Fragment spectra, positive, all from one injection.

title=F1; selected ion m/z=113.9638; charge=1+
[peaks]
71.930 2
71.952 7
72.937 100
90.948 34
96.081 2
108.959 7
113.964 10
Likely iron adduct ion: FeC2H4NO+. It comes off at 4.4 min.

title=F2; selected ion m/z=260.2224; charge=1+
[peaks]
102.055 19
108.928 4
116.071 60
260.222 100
Likely formula C14H29NO3 ([M+H]+, ion C14H30NO3+). It comes off at 4.4 min.
Peak formulas, by exact mass: 102.055 C4H8NO2+; 116.071 C5H10NO2+; 260.222 C14H30NO3+ precursor

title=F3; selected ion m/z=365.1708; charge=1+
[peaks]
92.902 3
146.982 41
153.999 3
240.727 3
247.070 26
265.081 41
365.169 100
[M+Na]+ of C14H31O7P, probably bis(2-butoxyethyl) 2-hydroxyethyl phosphate, CCCCOCCOP(=O)(OCCO)OCCOCCCC. Class: Organic phosphoric acids and derivatives. It comes off at 4.7 min.
Peak formulas, by exact mass: 146.982 C2H5NaO4P+; 247.070 C8H17NaO5P+; 265.081 C8H19NaO6P+; 365.169 C14H31NaO7P+ precursor
Structure candidates for C14H31O7P [M+Na]+, most likely first: bis(2-butoxyethyl) 2-hydroxyethyl phosphate, CCCCOCCOP(=O)(OCCO)OCCOCCCC: 72%; none of these: 28%

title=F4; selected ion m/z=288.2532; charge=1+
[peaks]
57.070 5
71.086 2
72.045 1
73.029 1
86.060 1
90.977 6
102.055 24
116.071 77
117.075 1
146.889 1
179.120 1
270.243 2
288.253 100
Likely 2-(dodecylamino)-3-hydroxybutanoic acid, CCCCCCCCCCCCNC(C(=O)O)C(C)O or a close isomer (C16H33NO3, [M+H]+). Class: Carboxylic acids and derivatives. It comes off at 5.1 min.
Peak formulas, by exact mass: 57.070 C4H9+; 102.055 C4H8NO2+; 116.071 C5H10NO2+; 288.253 C16H34NO3+ precursor
Structure candidates for C16H33NO3 [M+H]+, most likely first: 2-(dodecylamino)-3-hydroxybutanoic acid, CCCCCCCCCCCCNC(C(=O)O)C(C)O: 35%; 3-[2-hydroxydodecyl(methyl)amino]propanoic acid, CCCCCCCCCCC(O)CN(C)CCC(=O)O: 6%; none of these: 59%

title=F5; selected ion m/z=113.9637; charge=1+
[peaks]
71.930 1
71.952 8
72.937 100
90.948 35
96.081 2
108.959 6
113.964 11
Likely iron adduct ion: FeC2H4NO+. It comes off at 5.4 min.

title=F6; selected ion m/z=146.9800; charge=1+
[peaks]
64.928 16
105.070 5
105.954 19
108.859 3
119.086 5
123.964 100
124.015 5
Likely inorganic or metal-containing ion. It comes off at 5.5 min.

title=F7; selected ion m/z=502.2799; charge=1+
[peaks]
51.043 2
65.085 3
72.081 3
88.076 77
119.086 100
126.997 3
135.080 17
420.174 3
Tentative formulas, best first: C28H40NO7+ 0.76. Under C28H40NO7+: peaks explained: 135.080 C9H11O+, 119.086 C9H11+. It comes off at 5.6 min.

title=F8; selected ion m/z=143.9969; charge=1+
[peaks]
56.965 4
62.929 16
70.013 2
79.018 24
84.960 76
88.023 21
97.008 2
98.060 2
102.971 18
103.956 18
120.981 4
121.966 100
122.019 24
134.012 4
Likely inorganic or metal-containing ion. It comes off at 5.7 min.

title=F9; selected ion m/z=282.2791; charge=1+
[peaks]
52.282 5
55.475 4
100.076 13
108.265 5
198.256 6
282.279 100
Ion formula C18H36NO+; adduct and structure open. This ion alone may not settle the call. It comes off at 5.8 min.

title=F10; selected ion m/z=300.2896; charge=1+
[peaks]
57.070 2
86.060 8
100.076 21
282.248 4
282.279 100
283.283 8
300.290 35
Tentatively the lipid SPB 18:1;O2 (C18H37NO2, [M+H]+). It comes off at 5.8 min.
Peak formulas, by exact mass: 86.060 C4H8NO+; 100.076 C5H10NO+; 282.279 C18H36NO+; 300.290 C18H38NO2+ precursor

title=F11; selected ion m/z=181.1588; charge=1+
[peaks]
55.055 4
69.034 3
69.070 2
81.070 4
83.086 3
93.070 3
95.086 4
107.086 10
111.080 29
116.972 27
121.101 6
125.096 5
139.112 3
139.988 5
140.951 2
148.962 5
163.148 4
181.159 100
Likely formula C12H20O ([M+H]+, ion C12H21O+). It comes off at 5.8 min.
Peak formulas, by exact mass: 55.055 C4H7+; 69.034 C4H5O+; 69.070 C5H9+; 81.070 C6H9+; 83.086 C6H11+; 93.070 C7H9+; 95.086 C7H11+; 107.086 C8H11+; 111.080 C7H11O+; 121.101 C9H13+; 125.096 C8H13O+; 139.112 C9H15O+; 163.148 C12H19+; 181.159 C12H21O+ precursor

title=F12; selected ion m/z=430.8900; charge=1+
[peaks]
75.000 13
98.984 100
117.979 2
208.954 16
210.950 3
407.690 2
Likely inorganic or metal-containing ion. It comes off at 6.1 min.

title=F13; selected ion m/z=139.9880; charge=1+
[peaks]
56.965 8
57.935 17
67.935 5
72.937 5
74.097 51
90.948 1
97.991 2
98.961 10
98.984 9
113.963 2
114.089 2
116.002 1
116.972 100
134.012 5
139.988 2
Likely inorganic or metal-containing ion. It comes off at 6.2 min.

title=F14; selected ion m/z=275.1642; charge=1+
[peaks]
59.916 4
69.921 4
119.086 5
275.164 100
Best ion formula, uncertain: C17H23O3+. It comes off at 6.2 min.

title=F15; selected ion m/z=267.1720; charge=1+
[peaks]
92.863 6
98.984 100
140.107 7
Likely formula C12H27O4P ([M+H]+, ion C12H28O4P+). It comes off at 6.2 min.
Peak formulas, by exact mass: 98.984 H4O4P+
Structure candidates for C12H27O4P [M+H]+, most likely first: Tributyl phosphate, CCCCOP(=O)(OCCCC)OCCCC: 31%; Triisobutyl phosphate, CC(C)COP(=O)(OCC(C)C)OCC(C)C: 5%; none of these: 64%

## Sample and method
Mass spectrometer: Q Exactive
Method: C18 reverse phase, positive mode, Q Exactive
Run type: blank
Dataset: ONR Primary - plasma
MassIVE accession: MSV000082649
